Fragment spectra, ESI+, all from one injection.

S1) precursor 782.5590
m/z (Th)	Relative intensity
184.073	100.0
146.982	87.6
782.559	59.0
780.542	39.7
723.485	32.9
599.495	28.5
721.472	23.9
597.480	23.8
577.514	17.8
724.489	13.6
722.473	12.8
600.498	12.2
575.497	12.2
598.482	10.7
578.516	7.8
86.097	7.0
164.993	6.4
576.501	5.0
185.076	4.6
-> Tentative composition C42H80NNaO8P+. The selected precursor is its M+2 isotope peak. RT = 9.5 min

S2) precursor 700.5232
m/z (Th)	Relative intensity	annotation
184.074	100.0	C5H15NO4P+
337.273	36.1
311.295	21.5
312.299	12.0
338.278	11.3
339.290	10.9	C21H39O3+
364.260	8.5
697.649	7.5
279.270	6.1	C19H35O+
313.273	5.2
311.259	4.6	C19H35O3+
559.501	3.7
185.078	3.5
340.288	3.5
698.465	3.4
226.947	3.1
-> Likely formula C39H74NO7P ([M+H]+, ion C39H75NO7P+). Likely class: Glycerophospholipids. This scan alone may not settle the call. Estimated probability 0.85. RT = 9.0 min

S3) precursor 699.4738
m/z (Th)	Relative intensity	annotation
184.074	100.0	C5H15NO4P+
699.474	95.1	C37H68N2O8P+ (precursor)
311.295	69.5	C20H39O2+
337.275	21.8
696.646	19.2
312.298	16.7
339.291	14.2	C21H39O3+
697.651	9.4
364.258	6.6
279.270	4.0	C19H35O+
313.271	3.5
117.095	3.1
266.280	3.0
-> Tentative composition C37H68N2O8P+. RT = 8.9 min

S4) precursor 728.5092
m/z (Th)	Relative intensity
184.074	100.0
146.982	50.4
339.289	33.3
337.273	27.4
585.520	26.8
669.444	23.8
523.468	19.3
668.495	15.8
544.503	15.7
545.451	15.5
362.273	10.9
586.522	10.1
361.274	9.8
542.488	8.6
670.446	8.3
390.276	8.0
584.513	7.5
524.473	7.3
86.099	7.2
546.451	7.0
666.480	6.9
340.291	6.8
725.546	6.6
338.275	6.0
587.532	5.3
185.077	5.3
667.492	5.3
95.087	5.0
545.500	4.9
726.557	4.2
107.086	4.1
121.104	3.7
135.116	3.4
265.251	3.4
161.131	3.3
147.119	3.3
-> Losses from the precursor: C3H9N to 669.444, C2H4O2 to 668.495. By mass alone: 95.087 C7H11+, 86.099 C5H12N+. RT = 9.1 min

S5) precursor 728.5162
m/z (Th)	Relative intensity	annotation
184.073	100.0
146.982	13.3	C2H5NaO4P+
728.506	10.6
337.272	8.3	C19H38NaO3+
339.288	7.8	C19H40NaO3+
669.445	4.9
545.452	4.9
523.469	4.4
585.524	3.4
-> Tentative composition C38H76NNaO8P+. This scan alone may not settle the call. Estimated probability 0.70. RT = 9.3 min

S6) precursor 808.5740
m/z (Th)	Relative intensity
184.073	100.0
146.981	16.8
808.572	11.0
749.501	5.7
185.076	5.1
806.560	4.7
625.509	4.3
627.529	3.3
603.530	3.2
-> Tentative composition C46H81NO8P+. The selected precursor is its M+2 isotope peak. RT = 9.6 min

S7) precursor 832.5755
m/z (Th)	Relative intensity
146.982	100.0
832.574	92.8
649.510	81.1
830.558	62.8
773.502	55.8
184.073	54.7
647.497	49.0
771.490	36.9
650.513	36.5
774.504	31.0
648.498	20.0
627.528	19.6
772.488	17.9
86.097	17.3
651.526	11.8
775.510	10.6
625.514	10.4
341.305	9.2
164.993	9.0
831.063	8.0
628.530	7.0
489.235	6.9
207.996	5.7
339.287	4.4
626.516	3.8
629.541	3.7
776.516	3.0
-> Tentative composition C46H82NNaO8P+. The selected precursor is its M+2 isotope peak. RT = 9.4 min

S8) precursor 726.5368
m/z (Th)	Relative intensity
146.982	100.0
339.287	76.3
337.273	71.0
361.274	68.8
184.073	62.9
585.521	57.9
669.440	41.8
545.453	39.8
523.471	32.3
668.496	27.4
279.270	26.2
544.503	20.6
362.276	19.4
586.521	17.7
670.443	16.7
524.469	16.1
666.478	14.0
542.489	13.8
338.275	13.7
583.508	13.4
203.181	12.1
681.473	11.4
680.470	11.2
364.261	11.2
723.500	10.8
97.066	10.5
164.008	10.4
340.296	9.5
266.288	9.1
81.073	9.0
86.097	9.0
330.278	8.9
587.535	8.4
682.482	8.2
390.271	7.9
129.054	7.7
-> Tentative composition C41H77NO7P+. RT = 9.2 min

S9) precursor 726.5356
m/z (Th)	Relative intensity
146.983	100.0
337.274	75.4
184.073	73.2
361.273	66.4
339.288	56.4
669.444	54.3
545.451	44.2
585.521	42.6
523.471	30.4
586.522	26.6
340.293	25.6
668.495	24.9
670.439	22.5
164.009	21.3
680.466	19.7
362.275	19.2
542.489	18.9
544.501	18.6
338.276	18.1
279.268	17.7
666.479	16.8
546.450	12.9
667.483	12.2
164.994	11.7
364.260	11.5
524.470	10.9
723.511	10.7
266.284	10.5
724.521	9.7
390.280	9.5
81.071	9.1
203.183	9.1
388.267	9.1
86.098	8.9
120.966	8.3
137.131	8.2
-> Losses from the precursor: C2H8NO4P to 585.521. By mass alone: 86.098 C5H12N+, 81.071 C6H9+. RT = 9.2 min

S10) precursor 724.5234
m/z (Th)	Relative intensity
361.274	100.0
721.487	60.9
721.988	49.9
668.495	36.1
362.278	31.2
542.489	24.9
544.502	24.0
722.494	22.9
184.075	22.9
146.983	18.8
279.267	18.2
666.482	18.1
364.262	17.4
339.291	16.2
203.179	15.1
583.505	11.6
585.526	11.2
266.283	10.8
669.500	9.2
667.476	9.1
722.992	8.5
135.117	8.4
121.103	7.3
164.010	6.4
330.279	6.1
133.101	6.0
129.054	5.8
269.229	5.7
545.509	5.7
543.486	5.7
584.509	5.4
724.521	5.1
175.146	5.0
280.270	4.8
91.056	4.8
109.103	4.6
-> Composition C41H75NO7P+; not identified further. This scan alone may not settle the call. RT = 8.9 min

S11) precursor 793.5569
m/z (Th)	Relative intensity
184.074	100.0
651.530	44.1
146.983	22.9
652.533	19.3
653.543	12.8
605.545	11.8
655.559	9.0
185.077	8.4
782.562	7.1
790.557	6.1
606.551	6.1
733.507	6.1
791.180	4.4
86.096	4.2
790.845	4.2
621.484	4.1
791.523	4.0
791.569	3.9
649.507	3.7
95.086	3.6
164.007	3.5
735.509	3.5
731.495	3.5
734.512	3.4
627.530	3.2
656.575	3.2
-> Tentative composition C45H79NO8P+. The selected precursor is its M+1 isotope peak. Estimated probability 0.86. RT = 9.3 min

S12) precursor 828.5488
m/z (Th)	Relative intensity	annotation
184.074	100.0
645.482	41.9
828.545	39.5
769.473	32.8
146.982	28.1	C2H5NaO4P+
646.487	17.2
770.476	14.0
649.510	10.6
773.503	10.0
86.098	8.3	C5H12N+
623.504	8.3
647.492	6.8
305.981	6.4
771.482	5.6
627.533	4.8
164.993	4.0
774.568	3.3
774.507	3.2
-> Tentative composition C46H80NNaO8P+. Estimated probability 0.89. RT = 8.8 min

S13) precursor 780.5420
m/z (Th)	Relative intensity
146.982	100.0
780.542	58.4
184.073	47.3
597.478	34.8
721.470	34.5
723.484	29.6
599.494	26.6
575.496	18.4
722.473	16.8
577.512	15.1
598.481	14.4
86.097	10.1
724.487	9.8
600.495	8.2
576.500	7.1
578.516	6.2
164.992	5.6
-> Losses from the precursor: C3H9N to 721.470. By mass alone: 86.097 C5H12N+. RT = 9.7 min

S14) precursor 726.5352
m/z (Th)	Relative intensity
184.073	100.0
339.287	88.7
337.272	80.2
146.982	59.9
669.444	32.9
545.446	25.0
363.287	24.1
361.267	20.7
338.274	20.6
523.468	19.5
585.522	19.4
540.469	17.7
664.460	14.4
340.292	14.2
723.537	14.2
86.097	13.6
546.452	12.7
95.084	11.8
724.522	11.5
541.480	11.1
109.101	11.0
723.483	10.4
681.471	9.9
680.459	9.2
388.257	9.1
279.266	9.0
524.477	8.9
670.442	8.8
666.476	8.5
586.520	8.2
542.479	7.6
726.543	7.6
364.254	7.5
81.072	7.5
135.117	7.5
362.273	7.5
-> Losses from the precursor: C2H8NO4P to 585.522. By mass alone: 86.097 C5H12N+. RT = 9.4 min

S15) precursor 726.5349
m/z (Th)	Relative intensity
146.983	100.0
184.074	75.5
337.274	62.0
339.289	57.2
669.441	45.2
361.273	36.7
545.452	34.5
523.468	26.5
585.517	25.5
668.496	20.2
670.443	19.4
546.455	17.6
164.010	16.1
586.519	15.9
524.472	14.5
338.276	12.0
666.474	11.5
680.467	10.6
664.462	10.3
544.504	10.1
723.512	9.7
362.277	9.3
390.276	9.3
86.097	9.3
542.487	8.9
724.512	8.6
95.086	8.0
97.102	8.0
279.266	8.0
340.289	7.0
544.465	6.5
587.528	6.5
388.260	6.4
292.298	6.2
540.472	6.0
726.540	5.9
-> Losses from the precursor: C2H8NO4P to 585.517. By mass alone: 97.102 C7H13+, 95.086 C7H11+, 86.097 C5H12N+. RT = 9.2 min

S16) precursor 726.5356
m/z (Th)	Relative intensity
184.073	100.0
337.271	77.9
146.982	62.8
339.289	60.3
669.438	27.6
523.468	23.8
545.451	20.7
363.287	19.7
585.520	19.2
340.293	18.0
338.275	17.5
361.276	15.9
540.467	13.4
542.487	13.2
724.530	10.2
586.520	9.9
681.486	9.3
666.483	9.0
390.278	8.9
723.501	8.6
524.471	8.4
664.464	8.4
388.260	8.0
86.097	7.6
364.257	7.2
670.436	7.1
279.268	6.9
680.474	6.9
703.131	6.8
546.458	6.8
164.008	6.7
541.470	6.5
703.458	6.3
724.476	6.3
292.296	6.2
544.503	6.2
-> Losses from the precursor: C2H8NO4P to 585.520. By mass alone: 86.097 C5H12N+. RT = 9.5 min

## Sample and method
Source: Mus musculus
Acquired on: impact
Preparation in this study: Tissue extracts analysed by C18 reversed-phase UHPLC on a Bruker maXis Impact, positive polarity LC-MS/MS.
Sample: treatment: Trichomonas colonization; method: C18 RP-UHPLC positive maXis Impact; material: vagina
Accession: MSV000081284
